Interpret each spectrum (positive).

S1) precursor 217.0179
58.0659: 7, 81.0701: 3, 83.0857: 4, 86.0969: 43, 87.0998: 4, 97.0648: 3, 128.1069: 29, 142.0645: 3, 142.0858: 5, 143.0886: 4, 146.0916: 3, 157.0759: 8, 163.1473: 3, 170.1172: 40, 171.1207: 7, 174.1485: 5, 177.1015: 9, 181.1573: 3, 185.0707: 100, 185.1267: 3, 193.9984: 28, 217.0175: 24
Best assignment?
Formula: undetermined. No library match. tR 1.8 min.

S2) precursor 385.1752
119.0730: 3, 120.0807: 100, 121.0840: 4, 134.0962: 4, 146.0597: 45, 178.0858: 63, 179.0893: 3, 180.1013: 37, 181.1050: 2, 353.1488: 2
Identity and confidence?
[M+H]+ of C21H24N2O5; a weak lead is COC(=O)NC(Cc1ccccc1)C(=O)NC(Cc1ccccc1)C(=O)OC or something close to it. Class: Carboxylic acids and derivatives. Confidence 0.52. tR 1.8 min.
Peaks:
  m/z 120.0807 C8H10N+
  m/z 146.0597 C9H8NO+
  m/z 178.0858 C10H12NO2+
  m/z 180.1013 C10H14NO2+
Candidates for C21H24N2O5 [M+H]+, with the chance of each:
  COC(=O)NC(Cc1ccccc1)C(=O)NC(Cc1ccccc1)C(=O)OC (33%)
  COC(=O)C(Cc1ccccc1)NC(=O)NC(Cc1ccccc1)C(=O)OC (4%)
  none of these (63%)

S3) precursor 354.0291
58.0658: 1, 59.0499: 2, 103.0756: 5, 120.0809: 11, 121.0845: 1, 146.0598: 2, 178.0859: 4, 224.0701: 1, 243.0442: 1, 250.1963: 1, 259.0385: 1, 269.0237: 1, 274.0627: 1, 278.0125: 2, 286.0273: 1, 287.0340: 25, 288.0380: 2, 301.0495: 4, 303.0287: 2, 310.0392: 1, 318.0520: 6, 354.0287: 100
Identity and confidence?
Tentative composition C16H14Cl2NO4+. tR 1.8 min.

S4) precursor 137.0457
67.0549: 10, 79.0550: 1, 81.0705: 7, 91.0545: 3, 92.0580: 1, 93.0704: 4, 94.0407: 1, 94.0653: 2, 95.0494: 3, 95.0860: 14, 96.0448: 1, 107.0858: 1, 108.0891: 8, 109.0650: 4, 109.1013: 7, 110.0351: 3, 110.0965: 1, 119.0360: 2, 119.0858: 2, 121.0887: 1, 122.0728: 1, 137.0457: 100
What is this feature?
Likely formula C5H4N4O ([M+H]+, ion C5H5N4O+). tR 1.9 min.

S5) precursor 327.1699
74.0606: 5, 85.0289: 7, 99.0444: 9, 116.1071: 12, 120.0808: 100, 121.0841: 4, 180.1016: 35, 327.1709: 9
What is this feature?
Likely COC(=O)C(Cc1ccccc1)NC(=O)C(N)Cc1ccccc1 or a close isomer (C19H22N2O3, [M+H]+). Class: Carboxylic acids and derivatives. Confidence 0.77. tR 1.9 min.
Peaks:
  m/z 74.0606 C3H8NO+
  m/z 85.0289 C4H5O2+
  m/z 99.0444 C5H7O2+
  m/z 116.1071 C6H14NO+
  m/z 120.0808 C8H10N+
  m/z 180.1016 C10H14NO2+
  m/z 327.1709 C19H23N2O3+ precursor
Candidates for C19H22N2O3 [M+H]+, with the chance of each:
  COC(=O)C(Cc1ccccc1)NC(=O)C(N)Cc1ccccc1 (77%)
  none of these (23%)

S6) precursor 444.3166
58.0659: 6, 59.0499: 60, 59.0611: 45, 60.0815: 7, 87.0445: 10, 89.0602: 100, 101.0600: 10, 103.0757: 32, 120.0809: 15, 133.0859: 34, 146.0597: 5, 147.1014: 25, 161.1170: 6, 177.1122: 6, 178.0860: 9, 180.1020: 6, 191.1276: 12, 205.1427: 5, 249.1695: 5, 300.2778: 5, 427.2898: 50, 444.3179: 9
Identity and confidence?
Likely formula C20H42O9 ([M+NH4]+, ion C20H46NO9+). Confidence 0.90. tR 1.9 min.
Peaks:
  m/z 59.0499 C3H7O+
  m/z 87.0445 C4H7O2+
  m/z 89.0602 C4H9O2+
  m/z 101.0600 C5H9O2+
  m/z 103.0757 C5H11O2+
  m/z 133.0859 C6H13O3+
  m/z 147.1014 C7H15O3+
  m/z 161.1170 C8H17O3+
  m/z 177.1122 C8H17O4+
  m/z 178.0860 C10H12NO2+
  m/z 180.1020 C10H14NO2+
  m/z 191.1276 C9H19O4+
  m/z 427.2898 C20H43O9+
  m/z 444.3179 C20H46NO9+ precursor

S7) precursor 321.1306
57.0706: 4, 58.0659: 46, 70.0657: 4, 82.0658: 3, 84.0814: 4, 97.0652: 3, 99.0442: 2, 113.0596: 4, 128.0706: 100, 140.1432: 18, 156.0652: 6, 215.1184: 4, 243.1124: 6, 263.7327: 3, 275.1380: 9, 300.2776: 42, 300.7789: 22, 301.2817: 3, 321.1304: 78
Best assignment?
Tentative composition C12H26KO7+. Another ion of the same compound would help confirm this. Some main peaks are unassigned, so the spectrum may be mixed. tR 1.9 min.

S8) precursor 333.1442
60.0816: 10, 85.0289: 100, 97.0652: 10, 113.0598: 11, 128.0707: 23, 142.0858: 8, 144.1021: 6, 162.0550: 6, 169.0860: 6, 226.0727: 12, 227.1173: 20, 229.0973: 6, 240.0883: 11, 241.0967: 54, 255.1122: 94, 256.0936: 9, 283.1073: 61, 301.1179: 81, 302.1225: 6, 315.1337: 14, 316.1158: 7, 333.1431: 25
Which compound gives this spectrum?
Likely formula C17H20N2O5 ([M+H]+, ion C17H21N2O5+). tR 1.9 min.

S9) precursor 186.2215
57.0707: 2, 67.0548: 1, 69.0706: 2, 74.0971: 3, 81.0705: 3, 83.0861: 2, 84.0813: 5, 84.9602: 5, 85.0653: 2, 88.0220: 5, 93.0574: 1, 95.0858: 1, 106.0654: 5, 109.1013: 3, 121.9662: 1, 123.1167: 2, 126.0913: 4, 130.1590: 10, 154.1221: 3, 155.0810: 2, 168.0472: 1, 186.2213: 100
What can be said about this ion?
The ion is C12H28N+. tR 1.9 min.

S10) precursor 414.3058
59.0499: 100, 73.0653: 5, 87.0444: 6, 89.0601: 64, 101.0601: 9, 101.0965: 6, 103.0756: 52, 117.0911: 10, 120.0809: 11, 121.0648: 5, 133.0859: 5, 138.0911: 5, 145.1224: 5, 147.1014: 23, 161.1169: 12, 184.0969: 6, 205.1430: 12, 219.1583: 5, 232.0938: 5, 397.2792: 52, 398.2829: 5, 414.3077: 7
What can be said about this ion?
Likely formula C19H40O8 ([M+NH4]+, ion C19H44NO8+). Class: Organooxygen compounds. Confidence 0.88. tR 1.9 min.
Peaks:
  m/z 59.0499 C3H7O+
  m/z 73.0653 C4H9O+
  m/z 87.0444 C4H7O2+
  m/z 89.0601 C4H9O2+
  m/z 101.0601 C5H9O2+
  m/z 101.0965 C6H13O+
  m/z 103.0756 C5H11O2+
  m/z 117.0911 C6H13O2+
  m/z 121.0648 C8H9O+
  m/z 133.0859 C6H13O3+
  m/z 145.1224 C8H17O2+
  m/z 147.1014 C7H15O3+
  m/z 161.1169 C8H17O3+
  m/z 184.0969 C9H14NO3+
  m/z 205.1430 C10H21O4+
  m/z 397.2792 C19H41O8+
  m/z 414.3077 C19H44NO8+ precursor
Candidates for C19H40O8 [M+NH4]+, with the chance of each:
  CCCCOCCOCCOCCOCCOCCOCCOCCOC (23%)
  none of these (77%)

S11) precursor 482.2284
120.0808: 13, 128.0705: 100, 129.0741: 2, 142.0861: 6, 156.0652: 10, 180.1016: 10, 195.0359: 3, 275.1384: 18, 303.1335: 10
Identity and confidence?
Likely formula C26H31N3O6 ([M+H]+, ion C26H32N3O6+). Confidence 0.78. tR 1.9 min.
Peaks:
  m/z 120.0808 C8H10N+
  m/z 128.0705 C6H10NO2+
  m/z 142.0861 C7H12NO2+
  m/z 156.0652 C7H10NO3+
  m/z 180.1016 C10H14NO2+

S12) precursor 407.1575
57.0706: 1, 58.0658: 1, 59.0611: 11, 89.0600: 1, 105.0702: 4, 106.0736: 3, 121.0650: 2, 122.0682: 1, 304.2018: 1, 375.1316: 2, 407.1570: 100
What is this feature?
[M+Na]+ of C21H24N2O5; a weak lead is COC(=O)NC(Cc1ccccc1)C(=O)NC(Cc1ccccc1)C(=O)OC or something close to it. Another ion of the same compound would help confirm this. Confidence 0.51. tR 1.9 min.
Peaks:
  m/z 57.0706 C4H9+
  m/z 58.0658 C3H8N+
  m/z 59.0611 C2H7N2+
  m/z 105.0702 C8H9+
  m/z 121.0650 C8H9O+
  m/z 375.1316 C20H20N2NaO4+
  m/z 407.1570 C21H24N2NaO5+ precursor

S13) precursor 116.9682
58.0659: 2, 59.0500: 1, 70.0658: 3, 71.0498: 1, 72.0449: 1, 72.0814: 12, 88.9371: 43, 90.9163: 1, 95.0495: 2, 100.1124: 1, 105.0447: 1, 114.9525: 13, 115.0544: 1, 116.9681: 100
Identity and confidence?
Likely inorganic or metal-containing ion. Confidence 0.80. tR 1.9 min.

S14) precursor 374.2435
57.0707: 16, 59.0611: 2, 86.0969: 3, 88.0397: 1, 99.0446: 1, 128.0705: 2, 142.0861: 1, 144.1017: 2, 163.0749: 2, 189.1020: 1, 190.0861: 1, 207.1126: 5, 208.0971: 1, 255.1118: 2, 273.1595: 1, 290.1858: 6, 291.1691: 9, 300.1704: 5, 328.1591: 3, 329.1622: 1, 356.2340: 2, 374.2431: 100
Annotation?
Precursor loses H2O to 356.2340. Small ions: 128.0705 C6H10NO2+, 99.0446 C5H7O2+, 88.0397 C3H6NO2+, 86.0969 C5H12N+. Often a marker: 86.0969 (leucine or isoleucine immonium); isomers are possible. Formula: undetermined. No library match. tR 1.9 min.

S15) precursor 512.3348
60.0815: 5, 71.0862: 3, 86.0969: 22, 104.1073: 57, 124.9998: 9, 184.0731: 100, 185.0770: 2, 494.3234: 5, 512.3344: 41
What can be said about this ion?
A weak lead: LPC 16:0;O, C24H50NO8P, [M+H]+. Confidence 0.99. tR 1.9 min.
Peaks:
  m/z 60.0815 C3H10N+
  m/z 86.0969 C5H12N+
  m/z 104.1073 C5H14NO+
  m/z 124.9998 C2H6O4P+
  m/z 184.0731 C5H15NO4P+
  m/z 512.3344 C24H51NO8P+ precursor

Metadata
Source: Homo sapiens
Mass spectrometer: Q-Exactive MS
Study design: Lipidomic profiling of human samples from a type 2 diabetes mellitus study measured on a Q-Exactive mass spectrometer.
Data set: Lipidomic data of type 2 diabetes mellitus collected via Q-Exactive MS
